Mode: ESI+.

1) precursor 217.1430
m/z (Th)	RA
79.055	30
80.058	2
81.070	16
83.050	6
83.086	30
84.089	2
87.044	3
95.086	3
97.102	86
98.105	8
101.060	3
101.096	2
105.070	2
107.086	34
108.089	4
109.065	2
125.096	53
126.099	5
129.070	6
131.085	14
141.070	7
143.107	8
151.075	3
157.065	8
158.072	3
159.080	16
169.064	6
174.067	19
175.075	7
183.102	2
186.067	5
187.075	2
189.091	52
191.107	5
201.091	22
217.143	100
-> Likely formula C11H20O4 ([M+H]+, ion C11H21O4+). Observed at 2.3 min.

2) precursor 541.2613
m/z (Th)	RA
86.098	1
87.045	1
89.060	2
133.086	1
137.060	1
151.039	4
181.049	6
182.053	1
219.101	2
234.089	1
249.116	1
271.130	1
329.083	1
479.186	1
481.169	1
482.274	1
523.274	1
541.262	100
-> Likely undecaethylene glycol, OCCOCCOCCOCCOCCOCCOCCOCCOCCOCCOCCO (C22H46O12, [M+K]+). Class: Organooxygen compounds. This ion alone may not settle the call. Observed at 2.4 min.

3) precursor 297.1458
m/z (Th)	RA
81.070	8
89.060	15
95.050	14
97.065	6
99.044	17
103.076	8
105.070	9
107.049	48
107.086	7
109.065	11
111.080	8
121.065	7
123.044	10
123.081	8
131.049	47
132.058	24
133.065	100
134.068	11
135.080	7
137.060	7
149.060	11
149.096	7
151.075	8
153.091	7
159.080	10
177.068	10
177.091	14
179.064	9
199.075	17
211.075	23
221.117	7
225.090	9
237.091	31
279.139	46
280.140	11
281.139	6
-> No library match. Tentative formulas, best first: C12H26O6P+ (69% of fragment height); C17H22NaO3+ (79% of fragment height). If right, neutral C12H25O6P, [M+H]+. Low-mass fragments fit 107.049 C7H7O+, 99.044 C5H7O2+, 89.060 C4H9O2+. Commonly read as 89.060 (polyethylene glycol unit), though other structures fit. Observed at 2.3 min.

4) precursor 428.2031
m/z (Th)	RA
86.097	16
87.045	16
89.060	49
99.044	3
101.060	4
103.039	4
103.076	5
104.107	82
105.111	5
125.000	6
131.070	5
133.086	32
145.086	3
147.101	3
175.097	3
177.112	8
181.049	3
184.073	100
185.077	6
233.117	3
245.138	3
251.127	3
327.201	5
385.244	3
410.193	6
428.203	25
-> Likely the lipid LPC 9:1;O2 (C17H34NO9P, [M+H]+). Observed at 2.3 min.

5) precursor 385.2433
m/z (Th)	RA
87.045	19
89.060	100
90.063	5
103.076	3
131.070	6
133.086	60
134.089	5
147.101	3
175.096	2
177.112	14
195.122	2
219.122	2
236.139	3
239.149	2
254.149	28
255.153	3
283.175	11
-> The ion is C17H37O9+. Class: Organooxygen compounds. This scan alone may not settle the call. Observed at 2.2 min.

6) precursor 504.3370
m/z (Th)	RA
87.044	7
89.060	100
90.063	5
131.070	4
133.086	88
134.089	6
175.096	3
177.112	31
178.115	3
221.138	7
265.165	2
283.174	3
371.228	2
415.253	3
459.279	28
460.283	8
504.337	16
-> Tentatively CCOCCOCCOCCOCCOCCOCCOCCOCCOCCOCCO (C22H46O11, [M+NH4]+). Class: Organooxygen compounds. Observed at 2.2 min.
Candidates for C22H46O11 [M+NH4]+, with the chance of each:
  CCOCCOCCOCCOCCOCCOCCOCCOCCOCCOCCO 64%
  OCCOCCOCCOCCOCCCCOCCOCCOCCOCCOCCO 3%
  not listed 33%

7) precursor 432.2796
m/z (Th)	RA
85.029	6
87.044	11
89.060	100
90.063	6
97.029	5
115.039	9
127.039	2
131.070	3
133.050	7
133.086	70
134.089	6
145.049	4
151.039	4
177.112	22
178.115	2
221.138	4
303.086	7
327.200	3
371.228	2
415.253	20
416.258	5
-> Likely Nonaethylene glycol, OCCOCCOCCOCCOCCOCCOCCOCCOCCO (C18H38O10, [M+NH4]+). Class: Organooxygen compounds. Observed at 2.2 min.
Candidates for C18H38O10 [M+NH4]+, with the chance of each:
  Nonaethylene glycol, OCCOCCOCCOCCOCCOCCOCCOCCOCCO 86%
  not listed 14%

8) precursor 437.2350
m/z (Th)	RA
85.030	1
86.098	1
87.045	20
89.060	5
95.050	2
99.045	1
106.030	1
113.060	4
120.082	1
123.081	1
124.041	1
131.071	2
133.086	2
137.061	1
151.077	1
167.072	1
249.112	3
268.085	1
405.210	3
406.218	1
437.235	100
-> Tentatively Nonaethylene glycol, OCCOCCOCCOCCOCCOCCOCCOCCOCCO (C18H38O10, [M+Na]+). This ion alone may not settle the call. Observed at 2.3 min.

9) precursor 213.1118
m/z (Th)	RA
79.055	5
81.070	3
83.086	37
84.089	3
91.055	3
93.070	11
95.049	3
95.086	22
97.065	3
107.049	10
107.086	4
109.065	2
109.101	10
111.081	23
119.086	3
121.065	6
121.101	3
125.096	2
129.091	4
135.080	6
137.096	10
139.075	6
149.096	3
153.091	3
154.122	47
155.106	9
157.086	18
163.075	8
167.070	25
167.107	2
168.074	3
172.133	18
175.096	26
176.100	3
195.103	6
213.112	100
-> Fragments: 175.096 C8H15O4+, 83.086 C6H11+. The ion is C11H17O4+. Observed at 2.3 min.
Candidates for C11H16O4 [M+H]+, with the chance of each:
  8-oxo-8-prop-2-ynoxyoctanoic acid, C#CCOC(=O)CCCCCCC(=O)O 20%
  not listed 80%

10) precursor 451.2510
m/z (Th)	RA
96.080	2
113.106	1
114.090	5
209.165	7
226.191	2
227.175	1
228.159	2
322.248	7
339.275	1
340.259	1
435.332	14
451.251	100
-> Tentative composition C19H40NaO10+. This ion alone may not settle the call. Observed at 2.3 min.

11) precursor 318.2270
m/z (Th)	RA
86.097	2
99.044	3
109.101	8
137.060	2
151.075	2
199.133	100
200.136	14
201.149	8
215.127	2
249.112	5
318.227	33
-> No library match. Tentative formulas, best first: C16H32NO5+ (76% of fragment height). Under C16H32NO5+: fragments: 201.149 C11H21O3+, 199.133 C11H19O3+, 109.101 C8H13+. Observed at 2.3 min.

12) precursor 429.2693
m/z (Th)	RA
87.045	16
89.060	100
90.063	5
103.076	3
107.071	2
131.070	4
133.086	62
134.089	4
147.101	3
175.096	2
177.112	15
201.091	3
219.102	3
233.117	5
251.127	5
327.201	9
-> Likely formula C19H40O10 ([M+H]+, ion C19H41O10+). Class: Organooxygen compounds. Observed at 2.3 min.

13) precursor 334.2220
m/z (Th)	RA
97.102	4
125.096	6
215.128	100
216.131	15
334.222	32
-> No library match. Tentative formulas, best first: C16H32NO6+ (82% of fragment height). Low-mass fragments fit 125.096 C8H13O+. Observed at 2.3 min.

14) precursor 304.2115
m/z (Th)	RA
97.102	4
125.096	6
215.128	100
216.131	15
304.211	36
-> Likely formula C15H30NO5 ([M]+, ion C15H30NO5+). Observed at 2.3 min.
Candidates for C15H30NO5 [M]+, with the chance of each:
  C[N+](C)(CCO)CCOC(=O)CCCCCCCC(=O)O (in silico) 18%
  not listed 82%

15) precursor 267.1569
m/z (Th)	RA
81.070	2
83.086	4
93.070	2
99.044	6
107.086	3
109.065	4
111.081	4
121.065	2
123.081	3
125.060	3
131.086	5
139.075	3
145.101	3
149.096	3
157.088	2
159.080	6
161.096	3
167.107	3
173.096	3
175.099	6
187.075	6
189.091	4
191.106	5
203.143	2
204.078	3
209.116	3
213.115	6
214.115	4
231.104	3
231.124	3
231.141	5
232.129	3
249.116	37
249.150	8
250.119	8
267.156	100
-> Tentative composition C13H24NaO4+. This scan alone may not settle the call. Observed at 2.3 min.

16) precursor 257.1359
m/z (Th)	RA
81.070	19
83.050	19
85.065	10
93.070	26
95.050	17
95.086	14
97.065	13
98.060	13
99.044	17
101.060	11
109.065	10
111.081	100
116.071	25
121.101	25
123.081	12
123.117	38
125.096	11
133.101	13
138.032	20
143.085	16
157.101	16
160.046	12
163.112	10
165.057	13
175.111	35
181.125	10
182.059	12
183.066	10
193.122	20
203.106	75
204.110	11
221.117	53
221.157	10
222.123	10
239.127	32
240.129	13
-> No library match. No confident formula. Low-mass fragments fit 121.101 C9H13+, 93.070 C7H9+, 81.070 C6H9+. Observed at 2.3 min.

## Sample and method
Source given for the study: environmental samples
Instrument: Q Exactive
Extract: 50% ethanol swab
Setting: roommates apartment
Material: surface swab
Project: MS Human Habitat Group 4
MassIVE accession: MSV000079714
